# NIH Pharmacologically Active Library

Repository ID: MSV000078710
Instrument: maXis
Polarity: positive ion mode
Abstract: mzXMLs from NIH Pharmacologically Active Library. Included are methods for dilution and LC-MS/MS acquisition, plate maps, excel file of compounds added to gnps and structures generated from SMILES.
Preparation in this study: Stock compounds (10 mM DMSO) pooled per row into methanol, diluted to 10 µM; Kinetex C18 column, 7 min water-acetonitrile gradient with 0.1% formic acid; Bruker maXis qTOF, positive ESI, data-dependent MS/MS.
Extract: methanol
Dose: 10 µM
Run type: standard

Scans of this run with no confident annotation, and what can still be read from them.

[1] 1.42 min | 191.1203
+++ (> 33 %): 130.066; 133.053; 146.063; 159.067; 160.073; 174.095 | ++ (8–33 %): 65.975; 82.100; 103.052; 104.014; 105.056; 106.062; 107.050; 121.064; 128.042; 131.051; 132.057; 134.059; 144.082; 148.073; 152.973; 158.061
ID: Ion formula probably C11H15N2O+. A better scan would help confirm this. Estimated probability 0.81.
Assigned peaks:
- 144.082: C10H10N+ (loss of CH5NO)
- 134.059: C8H8NO+ (loss of C3H7N)
- 131.051: C9H7O+ (loss of C2H8N2)
- 130.066: C9H8N+ (loss of C2H7NO)
- 121.064: C8H9O+ (loss of C3H6N2)
- 107.050: C7H7O+ (loss of C4H8N2)
- 103.052: C8H7+ (loss of C3H8N2O)
Candidates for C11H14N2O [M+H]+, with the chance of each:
- 3-(2-aminopropyl)-1H-indol-5-ol, CC(N)Cc1c[nH]c2ccc(O)cc12: 12%
- 2-Methyl-5-hydroxytryptamine, Cc1[nH]c2ccc(O)cc2c1CCN: 5%
- other: 83%

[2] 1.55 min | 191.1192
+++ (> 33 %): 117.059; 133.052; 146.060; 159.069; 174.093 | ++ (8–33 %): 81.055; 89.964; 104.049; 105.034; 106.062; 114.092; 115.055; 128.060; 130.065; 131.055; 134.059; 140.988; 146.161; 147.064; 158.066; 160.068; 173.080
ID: Ion formula probably C11H15N2O+. Likely class: Indoles and derivatives. Estimated probability 0.84.
Assigned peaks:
- 146.060: C9H8NO+ (loss of C2H7N)
- 134.059: C8H8NO+ (loss of C3H7N)
- 130.065: C9H8N+ (loss of C2H7NO)
- 115.055: C9H7+ (loss of C2H8N2O)
- 114.092: C6H12NO+ (loss of C5H3N)
- 105.034: C7H5O+ (loss of C4H10N2)
- 104.049: C7H6N+ (loss of C4H9NO)
Candidates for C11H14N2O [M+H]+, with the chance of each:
- 3-(2-aminopropyl)-1H-indol-5-ol, CC(N)Cc1c[nH]c2ccc(O)cc12: 16%
- 2-Methyl-5-hydroxytryptamine, Cc1[nH]c2ccc(O)cc2c1CCN: 7%
- other: 77%

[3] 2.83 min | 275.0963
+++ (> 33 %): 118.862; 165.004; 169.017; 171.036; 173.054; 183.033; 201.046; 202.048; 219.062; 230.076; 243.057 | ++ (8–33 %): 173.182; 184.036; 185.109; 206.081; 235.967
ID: [M+H]+ of C14H15N2O2P, probably Fosenazide, NNC(=O)CP(=O)(c1ccccc1)c1ccccc1. Some main peaks are unassigned, so the spectrum may be mixed.

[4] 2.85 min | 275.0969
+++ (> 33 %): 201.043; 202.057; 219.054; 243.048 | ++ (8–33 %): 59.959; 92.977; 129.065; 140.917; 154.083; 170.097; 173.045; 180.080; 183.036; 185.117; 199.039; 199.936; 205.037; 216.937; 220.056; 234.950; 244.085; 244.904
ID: Ion formula probably C14H16N2O2P+. Some main peaks are unassigned, so the spectrum may be mixed.

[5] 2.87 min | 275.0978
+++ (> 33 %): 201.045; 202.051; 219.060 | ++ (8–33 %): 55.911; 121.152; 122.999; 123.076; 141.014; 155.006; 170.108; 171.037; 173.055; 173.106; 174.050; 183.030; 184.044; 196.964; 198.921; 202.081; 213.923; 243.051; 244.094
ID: [M+H]+ of C14H15N2O2P; best candidate, uncertain: Fosenazide, NNC(=O)CP(=O)(c1ccccc1)c1ccccc1. Some main peaks are unassigned, so the spectrum may be mixed.

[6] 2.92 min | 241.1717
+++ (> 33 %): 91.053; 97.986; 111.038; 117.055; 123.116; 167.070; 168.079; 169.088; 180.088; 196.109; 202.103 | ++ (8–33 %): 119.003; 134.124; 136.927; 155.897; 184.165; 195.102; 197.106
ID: Ion formula probably C16H21N2+. Some main peaks are unassigned, so the spectrum may be mixed.

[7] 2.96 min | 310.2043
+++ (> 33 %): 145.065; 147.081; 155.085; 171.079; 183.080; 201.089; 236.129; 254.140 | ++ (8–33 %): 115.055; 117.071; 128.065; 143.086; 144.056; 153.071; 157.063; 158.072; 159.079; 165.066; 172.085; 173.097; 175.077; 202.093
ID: Ion formula C17H28NO4+; adduct and structure open. Estimated probability 1.00.
Assigned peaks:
- 254.140: C13H20NO4+ (loss of C4H8)
- 236.129: C13H18NO3+ (loss of C4H10O)
- 159.079: C11H11O+ (loss of C6H17NO3)
- 157.063: C11H9O+ (loss of C6H19NO3)
- 155.085: C12H11+ (loss of C5H17NO4)
- 153.071: C12H9+ (loss of C5H19NO4)
- 147.081: C10H11O+ (loss of C7H17NO3)
- 145.065: C10H9O+ (loss of C7H19NO3)
- 143.086: C11H11+ (loss of C6H17NO4)
- 117.071: C9H9+ (loss of C8H19NO4)
- 115.055: C9H7+ (loss of C8H21NO4)

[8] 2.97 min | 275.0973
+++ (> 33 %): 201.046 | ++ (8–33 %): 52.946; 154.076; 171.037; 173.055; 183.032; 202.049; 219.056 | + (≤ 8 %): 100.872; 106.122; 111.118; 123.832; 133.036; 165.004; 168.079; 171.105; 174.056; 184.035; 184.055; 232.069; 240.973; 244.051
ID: [M+H]+ of C14H15N2O2P: Fosenazide, NNC(=O)CP(=O)(c1ccccc1)c1ccccc1. A better scan would help confirm this. Estimated probability 0.93.
Assigned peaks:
- 244.051: C13H11NO2P+ (loss of CH5N)
- 219.056: C12H12O2P+ (loss of C2H4N2)
- 183.032: C7H8N2O2P+ (loss of C7H8)
Candidates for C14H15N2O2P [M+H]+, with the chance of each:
- Fosenazide, NNC(=O)CP(=O)(c1ccccc1)c1ccccc1: 93%
- other: 7%

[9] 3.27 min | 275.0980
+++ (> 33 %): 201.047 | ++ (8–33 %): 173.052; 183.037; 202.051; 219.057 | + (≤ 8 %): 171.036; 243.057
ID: Reads as calcium adduct ion (CaC14H19O3+). Estimated probability 0.70.

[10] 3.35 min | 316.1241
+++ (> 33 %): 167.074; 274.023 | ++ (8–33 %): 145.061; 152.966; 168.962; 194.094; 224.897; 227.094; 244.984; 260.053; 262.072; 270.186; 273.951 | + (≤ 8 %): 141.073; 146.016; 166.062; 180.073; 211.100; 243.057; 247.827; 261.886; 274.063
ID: Ion formula probably C17H19ClN3O+. A better scan would help confirm this. Some main peaks are unassigned, so the spectrum may be mixed.

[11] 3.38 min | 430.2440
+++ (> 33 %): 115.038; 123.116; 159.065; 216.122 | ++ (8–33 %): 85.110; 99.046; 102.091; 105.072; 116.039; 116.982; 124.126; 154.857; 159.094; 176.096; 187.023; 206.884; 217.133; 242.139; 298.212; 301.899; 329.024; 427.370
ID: Ion formula probably C21H36NO8+. Estimated probability 0.63.
Assigned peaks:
- 242.139: C12H20NO4+ (loss of C9H16O4)
- 216.122: C10H18NO4+
- 187.023: C7H7O6+
- 159.065: C7H11O4+
- 123.116: C9H15+
- 116.982: C3HO5+
- 115.038: C5H7O3+
- 102.091: C5H12NO+

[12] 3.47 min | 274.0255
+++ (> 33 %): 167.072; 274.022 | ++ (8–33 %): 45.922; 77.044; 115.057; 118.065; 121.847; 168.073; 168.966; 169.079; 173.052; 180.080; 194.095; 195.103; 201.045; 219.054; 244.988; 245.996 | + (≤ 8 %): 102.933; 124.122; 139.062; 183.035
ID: Ion formula probably C14H13BrN+. May be an in-source fragment. Estimated probability 0.64.
Assigned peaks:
- 274.022: precursor
- 194.095: C14H12N+ (loss of HBr)
- 180.080: C13H10N+ (loss of CH3Br)
- 168.966: C7H6Br+ (loss of C7H7N)
- 118.065: C8H8N+ (loss of C6H5Br)

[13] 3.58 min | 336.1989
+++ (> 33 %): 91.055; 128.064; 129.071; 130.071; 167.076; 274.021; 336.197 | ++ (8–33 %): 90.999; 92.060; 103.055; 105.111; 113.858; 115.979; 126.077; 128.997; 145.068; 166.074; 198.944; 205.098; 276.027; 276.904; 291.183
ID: [M+H]+ of C22H25NO2, probably O=C(O)C1CCCN(CCC=C(c2ccccc2)c2ccccc2)C1. Some main peaks are unassigned, so the spectrum may be mixed.

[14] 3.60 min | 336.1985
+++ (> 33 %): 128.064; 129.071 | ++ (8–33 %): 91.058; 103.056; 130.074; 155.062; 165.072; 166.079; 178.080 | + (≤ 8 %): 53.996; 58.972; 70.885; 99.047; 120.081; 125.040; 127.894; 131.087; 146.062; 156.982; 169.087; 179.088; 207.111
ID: Ion formula probably C22H26NO2+. Likely class: Benzene and substituted derivatives. Estimated probability 0.69.
Assigned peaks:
- 129.071: C10H9+
- 120.081: C8H10N+
- 103.056: C8H7+
- 53.996: C2NO+

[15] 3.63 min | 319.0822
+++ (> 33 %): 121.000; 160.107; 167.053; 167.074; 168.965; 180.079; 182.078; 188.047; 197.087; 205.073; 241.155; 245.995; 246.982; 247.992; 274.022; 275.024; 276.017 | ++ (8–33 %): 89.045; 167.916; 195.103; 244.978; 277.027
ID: [M+H]+ of C16H19BrN2: Brompheniramine, CN(C)CCC(c1ccc(Br)cc1)c1ccccn1. Some main peaks are unassigned, so the spectrum may be mixed.

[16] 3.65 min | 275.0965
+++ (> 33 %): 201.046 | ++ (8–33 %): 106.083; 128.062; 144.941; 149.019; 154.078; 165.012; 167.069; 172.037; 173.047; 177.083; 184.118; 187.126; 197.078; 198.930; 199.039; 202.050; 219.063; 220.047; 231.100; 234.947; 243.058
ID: [M+H]+ of C14H15N2O2P: Fosenazide, NNC(=O)CP(=O)(c1ccccc1)c1ccccc1. Some main peaks are unassigned, so the spectrum may be mixed.

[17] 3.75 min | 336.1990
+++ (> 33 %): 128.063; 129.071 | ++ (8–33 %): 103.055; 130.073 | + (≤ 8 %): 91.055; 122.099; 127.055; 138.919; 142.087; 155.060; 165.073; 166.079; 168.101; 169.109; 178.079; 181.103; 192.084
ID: Ion formula probably C22H26NO2+. Estimated probability 0.69.
Assigned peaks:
- 168.101: C9H14NO2+ (loss of C13H12)
- 142.087: C7H12NO2+ (loss of C15H14)
- 129.071: C10H9+
- 103.055: C8H7+
- 91.055: C7H7+

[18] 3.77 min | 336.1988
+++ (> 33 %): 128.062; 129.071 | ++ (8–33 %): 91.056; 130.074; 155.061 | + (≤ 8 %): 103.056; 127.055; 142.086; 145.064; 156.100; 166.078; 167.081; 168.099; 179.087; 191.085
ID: Ion formula probably C22H26NO2+. Likely class: Benzene and substituted derivatives. Estimated probability 0.69.
Assigned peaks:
- 191.085: C15H11+ (loss of C7H15NO2)
- 145.064: C10H9O+ (loss of C12H17NO)
- 142.086: C7H12NO2+ (loss of C15H14)
- 129.071: C10H9+
- 127.055: C10H7+
- 91.056: C7H7+

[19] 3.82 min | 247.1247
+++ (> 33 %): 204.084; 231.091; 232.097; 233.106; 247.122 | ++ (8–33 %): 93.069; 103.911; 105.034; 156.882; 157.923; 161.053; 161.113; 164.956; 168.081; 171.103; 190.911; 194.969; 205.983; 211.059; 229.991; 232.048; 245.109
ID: Ion C17H15N2+, likely [M+H]+ of C17H14N2; structure open.

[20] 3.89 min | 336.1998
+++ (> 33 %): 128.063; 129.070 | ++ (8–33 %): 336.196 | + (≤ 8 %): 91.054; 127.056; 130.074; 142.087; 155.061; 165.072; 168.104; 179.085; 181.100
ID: Ion formula probably C22H26NO2+. Likely class: Benzene and substituted derivatives. Estimated probability 0.69.
Assigned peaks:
- 336.196: precursor
- 142.087: C7H12NO2+ (loss of C15H14)
- 129.070: C10H9+
- 91.054: C7H7+

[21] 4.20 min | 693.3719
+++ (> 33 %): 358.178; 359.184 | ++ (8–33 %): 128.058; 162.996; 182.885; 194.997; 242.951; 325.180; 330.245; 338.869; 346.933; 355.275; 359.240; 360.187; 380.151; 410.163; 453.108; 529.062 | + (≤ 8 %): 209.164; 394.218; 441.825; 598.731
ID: Ion formula probably C44H50N2NaO4+. This ion alone may not settle the call. Estimated probability 0.51.
Assigned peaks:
- 453.108: C29H18NaO4+
- 394.218: C28H28NO+
- 355.275: C23H35N2O+
- 330.245: C21H32NO2+

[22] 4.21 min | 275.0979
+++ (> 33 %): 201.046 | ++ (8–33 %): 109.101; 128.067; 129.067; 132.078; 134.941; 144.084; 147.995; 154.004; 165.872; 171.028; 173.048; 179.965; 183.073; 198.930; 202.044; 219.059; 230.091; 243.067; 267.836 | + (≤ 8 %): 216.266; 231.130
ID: Ion formula probably C14H16N2O2P+. A better scan would help confirm this.
